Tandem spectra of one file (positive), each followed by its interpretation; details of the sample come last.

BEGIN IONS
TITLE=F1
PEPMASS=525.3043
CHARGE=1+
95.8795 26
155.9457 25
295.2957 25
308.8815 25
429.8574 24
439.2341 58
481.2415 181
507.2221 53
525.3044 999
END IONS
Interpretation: Tentative composition C26H46NaO9+. This scan alone may not settle the call. Elutes at 5.3 min.

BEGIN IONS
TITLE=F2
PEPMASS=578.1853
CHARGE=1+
85.0288 39 C4H5O2+
145.0495 30 C6H9O4+
145.1012 74 C11H13+
153.0409 15
159.1168 49 C12H15+
161.1322 21 C12H17+
201.1641 162 C15H21+
219.1749 122 C15H23O+
294.8846 16
398.1225 18 C21H20NO7+ (C6H12O6 lost)
416.1323 19
481.1332 25 C22H25O12+ (C5H7NO lost)
542.7604 17
578.1846 999 C27H32NO13+ precursor
END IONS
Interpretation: Tentative composition C27H32NO13+. This scan alone may not settle the call. Estimated probability 0.77. Elutes at 5.0 min.

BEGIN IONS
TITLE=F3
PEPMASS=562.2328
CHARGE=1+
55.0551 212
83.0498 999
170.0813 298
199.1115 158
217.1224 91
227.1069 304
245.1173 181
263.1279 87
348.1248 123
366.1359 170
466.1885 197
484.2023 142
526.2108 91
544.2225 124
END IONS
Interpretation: Mass differences fit H2O to 544.2225. Small ions: 83.0498 C5H7O+, 55.0551 C4H7+. Tentative formulas, best first: C34H32N3O5+ (93% of fragment height). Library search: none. Elutes at 5.0 min.

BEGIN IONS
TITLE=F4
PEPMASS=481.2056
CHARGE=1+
116.9024 23
133.1014 28 C10H13+
245.0617 32
271.0402 33
289.0530 636 C9H14NaO9+ (C13H20O lost)
289.0851 39
319.9748 30
366.8692 28
437.2174 161
459.3665 30
463.1927 146 C22H32NaO9+ (H2O lost)
481.2045 999 C22H34NaO10+ precursor
END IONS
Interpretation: Tentative composition C22H34NaO10+. This scan alone may not settle the call. Estimated probability 0.65. Elutes at 5.0 min.

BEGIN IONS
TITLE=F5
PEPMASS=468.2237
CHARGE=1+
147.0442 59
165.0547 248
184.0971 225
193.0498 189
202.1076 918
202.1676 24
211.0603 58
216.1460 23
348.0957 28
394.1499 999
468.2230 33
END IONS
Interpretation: Tentative formulas, best first: C23H34NO9+ (88% of fragment height). Assuming C23H34NO9+: fragments: 394.1499 C19H24NO8+, 211.0603 C10H11O5+, 202.1076 C9H16NO4+, 193.0498 C10H9O4+, 184.0971 C9H14NO3+, 165.0547 C9H9O3+, 147.0442 C9H7O2+. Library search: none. Elutes at 5.1 min.

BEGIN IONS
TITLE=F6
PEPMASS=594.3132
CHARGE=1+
85.0290 188 C4H5O2+
97.0289 57 C5H5O2+
127.0392 83 C6H7O3+
133.1011 54 C10H13+
141.0183 206 C6H5O4+
145.0497 283 C6H9O4+
147.1169 999 C11H15+
149.1327 409 C11H17+
159.0288 60 C6H7O5+
163.0605 131 C6H11O5+
203.1796 646 C15H23+
221.1902 215 C15H25O+
334.8662 58
334.9030 41
END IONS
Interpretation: Tentative composition C27H48NO13+. Estimated probability 0.51. Elutes at 5.0 min.

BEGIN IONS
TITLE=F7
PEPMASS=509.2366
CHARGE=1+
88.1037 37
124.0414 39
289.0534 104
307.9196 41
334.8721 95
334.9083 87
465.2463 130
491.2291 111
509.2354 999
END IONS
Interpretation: Ion formula C24H38NaO10+; adduct and structure open. This scan alone may not settle the call. Elutes at 5.3 min.

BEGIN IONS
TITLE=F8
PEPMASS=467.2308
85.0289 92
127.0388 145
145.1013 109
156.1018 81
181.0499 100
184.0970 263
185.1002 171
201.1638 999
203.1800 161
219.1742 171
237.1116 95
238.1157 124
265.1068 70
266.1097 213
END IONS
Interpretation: Small ions: 145.1013 C11H13+, 85.0289 C4H5O2+. No confident formula. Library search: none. Elutes at 5.3 min.

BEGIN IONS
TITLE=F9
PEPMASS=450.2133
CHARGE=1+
58.0660 32
147.0442 105 C9H7O2+
165.0548 113 C9H9O3+
166.0864 114 C9H12NO2+
184.0970 94 C9H14NO3+
193.0496 77 C10H9O4+
376.1391 999 C19H22NO7+ (C4H10O lost)
450.2126 25 C23H32NO8+ precursor
END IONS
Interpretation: Tentative composition C23H32NO8+. Estimated probability 0.65. Elutes at 5.3 min.

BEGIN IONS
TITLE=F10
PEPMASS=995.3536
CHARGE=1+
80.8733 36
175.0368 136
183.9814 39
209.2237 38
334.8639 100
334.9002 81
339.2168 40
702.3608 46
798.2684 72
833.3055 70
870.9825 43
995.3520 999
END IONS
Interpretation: Ion formula C48H60NaO21+; adduct and structure open. This scan alone may not settle the call. Elutes at 5.2 min.

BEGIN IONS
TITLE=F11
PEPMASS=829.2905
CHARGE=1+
84.1039 60
87.0795 59
205.0475 202 C9H10NaO4+
233.1851 64
381.1181 168 C18H21O9+
388.8025 69
395.1327 131
470.0395 76
486.6604 66
609.0508 78
667.2368 397 C33H40NaO13+ (C6H10O5 lost)
829.2889 999 C39H50NaO18+ precursor
END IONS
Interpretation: Ion C39H50NaO18+, likely [M+Na]+ of C39H50O18; structure open. Likely class: Lignan glycosides. This scan alone may not settle the call. Estimated probability 0.92. Elutes at 5.0 min.
Possible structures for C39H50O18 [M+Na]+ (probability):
  COc1cc(C2OCC3C(c4cc(OC)c(OC(CO)C(O)c5cc(OC)c(OC6OC(CO)C(O)C(O)C6O)c(OC)c5)c(OC)c4)OCC23)cc(OC)c1O: 0.26
  COc1cc(C(O)C(CO)Oc2c(OC)cc(C3OCC4C(c5cc(OC)c(OC6OC(CO)C(O)C(O)C6O)c(OC)c5)OCC34)cc2OC)cc(OC)c1O: 0.06
  none of these: 0.68

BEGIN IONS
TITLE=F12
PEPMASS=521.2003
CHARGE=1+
202.7992 24
223.8411 28
245.0634 117 C8H14NaO7+
255.1343 77
289.0529 554 C9H14NaO9+
338.0537 29
477.2086 105 C23H34NaO9+ (CO2 lost)
521.1998 999 C24H34NaO11+ precursor
END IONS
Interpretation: Ion C24H34NaO11+, likely [M+Na]+ of C24H34O11; structure open. Estimated probability 0.84. Elutes at 5.4 min.

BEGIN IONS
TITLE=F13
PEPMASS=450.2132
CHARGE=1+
58.0660 58 C3H8N+
86.0607 16 C4H8NO+
123.0443 22 C7H7O2+
147.0442 128 C9H7O2+
154.0869 17 C8H12NO2+
165.0548 146 C9H9O3+
166.0863 110 C9H12NO2+
184.0970 132 C9H14NO3+
186.1130 17 C9H16NO3+
193.0497 121 C10H9O4+
209.0443 22 C10H9O5+
211.0601 30 C10H11O5+
376.1392 232 C19H22NO7+ (C4H10O lost)
450.2125 999 C23H32NO8+ precursor
END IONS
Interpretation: Tentative composition C23H32NO8+. Estimated probability 0.65. Elutes at 5.4 min.

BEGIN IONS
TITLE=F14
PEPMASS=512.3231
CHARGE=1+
70.0658 300 C4H8N+
130.0865 154 C6H12NO2+
147.1169 428 C11H15+
149.1329 205 C11H17+
203.1797 185 C15H23+
238.1036 46
256.1180 86 C12H18NO5+
274.1295 238 C12H20NO6+
292.1392 850 C12H22NO7+
334.8485 82
334.8879 133
494.3148 68
500.8560 47
512.3223 999 C27H46NO8+ precursor
END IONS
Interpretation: Tentative composition C27H46NO8+. Estimated probability 0.51. Elutes at 4.9 min.

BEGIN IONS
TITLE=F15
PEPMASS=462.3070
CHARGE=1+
107.0857 24
109.1016 397 C8H13+
121.0656 22
125.0961 29
127.1118 23
135.0808 41 C9H11O+
143.1064 27
145.1014 27
149.1329 71 C11H17+
167.1432 71 C11H19O+
219.1745 637 C15H23O+
237.1850 999 C15H25O2+
255.1955 240 C15H27O3+
265.1442 35
END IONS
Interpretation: Ion C23H44NO8+, likely [M+NH4]+ of C23H40O8; structure open. This scan alone may not settle the call. Estimated probability 0.74. Elutes at 5.2 min.

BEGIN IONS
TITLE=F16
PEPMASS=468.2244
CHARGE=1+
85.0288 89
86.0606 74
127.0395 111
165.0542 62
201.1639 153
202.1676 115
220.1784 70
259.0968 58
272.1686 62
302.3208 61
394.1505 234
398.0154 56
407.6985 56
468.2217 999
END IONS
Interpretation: Small ions: 127.0395 C6H7O3+, 86.0606 C4H8NO+, 85.0288 C4H5O2+. No confident formula. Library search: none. Elutes at 5.3 min.

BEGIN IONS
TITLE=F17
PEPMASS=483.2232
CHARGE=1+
59.9783 40
62.0910 43
95.0861 57 C7H11+
127.0389 53 C6H7O3+
133.1014 104 C10H13+
139.8150 54
199.1483 55 C15H19+
217.1590 999 C15H21O+
265.0236 71
321.1696 66 C18H25O5+ (C6H10O5 lost)
437.1868 111
463.8939 53
END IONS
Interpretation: Ion C24H35O10+, likely [M+H]+ of C24H34O10; structure open. Likely class: Prenol lipids. This scan alone may not settle the call. Estimated probability 0.86. Elutes at 5.2 min.

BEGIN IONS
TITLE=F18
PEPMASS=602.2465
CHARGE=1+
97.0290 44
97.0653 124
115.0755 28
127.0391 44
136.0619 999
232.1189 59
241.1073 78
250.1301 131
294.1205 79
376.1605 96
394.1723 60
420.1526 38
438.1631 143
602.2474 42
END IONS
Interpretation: Tentative composition C27H40NO14+. This scan alone may not settle the call. Much of the strong signal is not assigned to this ion. Elutes at 5.2 min.

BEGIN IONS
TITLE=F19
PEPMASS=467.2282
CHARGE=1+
85.0290 110 C4H5O2+
105.0188 62 C3H5O4+
109.0290 69 C6H5O2+
109.1016 49 C8H13+
119.0859 51 C9H11+
127.0391 148 C6H7O3+
145.0502 50 C6H9O4+
145.1013 153 C11H13+
147.1168 43 C11H15+
159.0287 81 C6H7O5+
159.1169 145 C12H15+
201.1639 999 C15H21+
203.1796 333 C15H23+
219.1749 56 C15H23O+
END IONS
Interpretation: Ion formula C24H35O9+; adduct and structure open. This scan alone may not settle the call. Estimated probability 0.96. Elutes at 5.4 min.

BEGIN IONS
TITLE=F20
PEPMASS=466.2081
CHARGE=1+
91.0546 17 C7H7+
135.0442 11
156.1022 55 C8H14NO2+
163.0391 33 C9H7O3+
181.0495 156 C9H9O4+
184.0970 386 C9H14NO3+
202.1069 16 C9H16NO4+
209.0448 26 C10H9O5+
237.1124 213 C13H17O4+
265.1071 257 C14H17O5+
283.1180 37 C14H19O6+ (C9H13NO3 lost)
448.2002 11
448.3070 12
466.2074 999 C23H32NO9+ precursor
END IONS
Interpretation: Tentative composition C23H32NO9+. This scan alone may not settle the call. Estimated probability 0.77. Elutes at 5.3 min.

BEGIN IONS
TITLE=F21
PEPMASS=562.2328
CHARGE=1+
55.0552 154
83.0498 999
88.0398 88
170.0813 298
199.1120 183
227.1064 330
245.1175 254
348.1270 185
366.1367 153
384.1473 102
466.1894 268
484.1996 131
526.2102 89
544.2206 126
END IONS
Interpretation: Small ions: 88.0398 C3H6NO2+, 83.0498 C5H7O+. No confident formula. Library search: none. Elutes at 5.0 min.

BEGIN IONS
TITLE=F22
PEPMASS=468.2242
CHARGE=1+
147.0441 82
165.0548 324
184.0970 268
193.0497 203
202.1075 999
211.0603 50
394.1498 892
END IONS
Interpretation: Tentative formulas, best first: C23H34NO9+ (94% of fragment height). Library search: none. Elutes at 5.1 min.

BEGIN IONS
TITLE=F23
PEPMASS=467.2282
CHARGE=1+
85.0290 160 C4H5O2+
109.0290 89 C6H5O2+
109.1015 148 C8H13+
119.0859 89 C9H11+
127.0392 219 C6H7O3+
145.0498 113 C6H9O4+
145.1013 248 C11H13+
147.1170 122 C11H15+
159.0291 104 C6H7O5+
159.1169 167 C12H15+
201.1639 656 C15H21+
203.1797 999 C15H23+
219.1744 81 C15H23O+
467.2234 109 C24H35O9+ precursor
END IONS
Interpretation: Ion formula C24H35O9+; adduct and structure open. This scan alone may not settle the call. Estimated probability 0.95. Elutes at 5.4 min.

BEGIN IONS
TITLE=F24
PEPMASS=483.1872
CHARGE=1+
55.0550 217 C4H7+
83.0498 999 C5H7O+
173.0967 202 C12H13O+
187.1120 231 C13H15O+
205.1220 160 C13H17O2+
215.1064 260 C14H15O2+
217.1590 159 C15H21O+
233.1164 338 C14H17O3+
235.0961 337 C13H15O4+
235.1692 285 C15H23O2+
243.1012 329 C15H15O3+
261.1126 670 C15H17O4+
279.1230 271 C15H19O5+
291.0574 163
END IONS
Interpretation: Ion C23H31O11+, likely [M+H]+ of C23H30O11; structure open. Estimated probability 0.75. Elutes at 4.9 min.

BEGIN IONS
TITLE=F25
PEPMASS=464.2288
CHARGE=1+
55.0550 27 C4H7+
83.0498 114 C5H7O+
107.0493 14 C7H7O+
109.1016 6 C8H13+
122.0604 35 C7H8NO+
122.0966 12 C8H12N+
135.1168 8 C10H15+
150.0916 101 C9H12NO+
168.1020 97 C9H14NO2+
250.1438 15 C14H20NO3+
364.1765 14 C19H26NO6+ (C5H8O2 lost)
382.1860 10 C19H28NO7+ (C5H6O lost)
446.2142 8
464.2285 999 C24H34NO8+ precursor
END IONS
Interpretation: Ion C24H34NO8+, likely [M+H]+ of C24H33NO8; structure open. Estimated probability 0.85. Elutes at 5.2 min.
Possible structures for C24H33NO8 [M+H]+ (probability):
  CC=C(C)C(=O)OC1(C)C(=O)OCC2=CCN(C)CCC(OC(=O)C3(CC1C)OC3C)C2=O (in silico): 0.10
  CC=C(C)C(=O)OC1(C)C(=O)OCC2=CCN(C)CCC(OC(=O)C(C(C)C)C13CO3)C2=O (in silico): 0.06
  none of these: 0.84

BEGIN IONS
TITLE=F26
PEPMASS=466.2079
91.0548 7
121.0293 5
156.1019 56 C8H14NO2+
163.0387 17 C9H7O3+
181.0497 74 C9H9O4+
184.0969 235 C9H14NO3+
202.1076 12 C9H16NO4+
209.0445 11 C10H9O5+
237.1120 132 C13H17O4+
265.1072 174 C14H17O5+
283.1180 19 C14H19O6+ (C9H13NO3 lost)
304.0533 6
448.3112 5
466.2075 999 C23H32NO9+ precursor
END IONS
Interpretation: Tentative composition C23H32NO9+. This scan alone may not settle the call. Estimated probability 0.78. Elutes at 5.3 min.

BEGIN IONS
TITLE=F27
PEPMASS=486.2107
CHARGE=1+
122.0603 237 C7H8NO+
150.0915 999 C9H12NO+
172.0731 26
486.2104 908 C26H32NO8+ precursor
END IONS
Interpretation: Tentative composition C26H32NO8+. This scan alone may not settle the call. Estimated probability 0.83. Elutes at 5.1 min.

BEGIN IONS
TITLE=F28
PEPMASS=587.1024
127.0391 32 C6H7O3+
227.0526 32 C8H12NaO6+
261.0909 69 C18H13O2+
271.0419 75 C9H12NaO8+
277.0868 50 C18H13O3+
289.0862 140 C19H13O3+
309.1121 166 C19H17O4+
321.1123 765 C20H17O4+
338.0396 49
339.0479 165 C16H12NaO7+
339.1226 36 C20H19O5+
501.0973 64
543.1111 218 C24H24NaO13+ (CO2 lost)
587.1013 999 C25H24NaO15+ precursor
END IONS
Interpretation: Ion C25H24NaO15+, likely [M+Na]+ of C25H24O15; structure open. This scan alone may not settle the call. Estimated probability 0.80. Elutes at 5.1 min.
Possible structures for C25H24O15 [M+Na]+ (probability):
  Isorhamnetin 3-(6''-malonylglucoside), COc1cc(-c2oc3cc(O)cc(O)c3c(=O)c2OC2OC(COC(=O)CC(=O)O)C(O)C(O)C2O)ccc1O: 0.17
  COc1cc(O)c2c(=O)c(OC3OC(COC(=O)CC(=O)O)C(O)C(O)C3O)c(-c3ccc(O)c(O)c3)oc2c1 (in silico): 0.07
  none of these: 0.76

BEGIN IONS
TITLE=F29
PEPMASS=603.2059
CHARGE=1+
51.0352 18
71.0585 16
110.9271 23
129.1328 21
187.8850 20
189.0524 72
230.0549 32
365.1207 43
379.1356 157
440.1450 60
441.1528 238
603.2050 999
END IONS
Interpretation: Mass differences fit C6H10O5 to 441.1528. Tentative formulas, best first: C23H40O16P+ (77% of fragment height). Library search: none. Elutes at 5.0 min.

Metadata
Species: Arnoglossum plantagineum
MS platform: Orbitrap Fusion
Study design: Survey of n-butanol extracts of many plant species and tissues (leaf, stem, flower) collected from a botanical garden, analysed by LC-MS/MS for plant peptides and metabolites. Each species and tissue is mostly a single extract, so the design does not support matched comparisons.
Setting: botanical garden, adult live plants
Material: flower
Title: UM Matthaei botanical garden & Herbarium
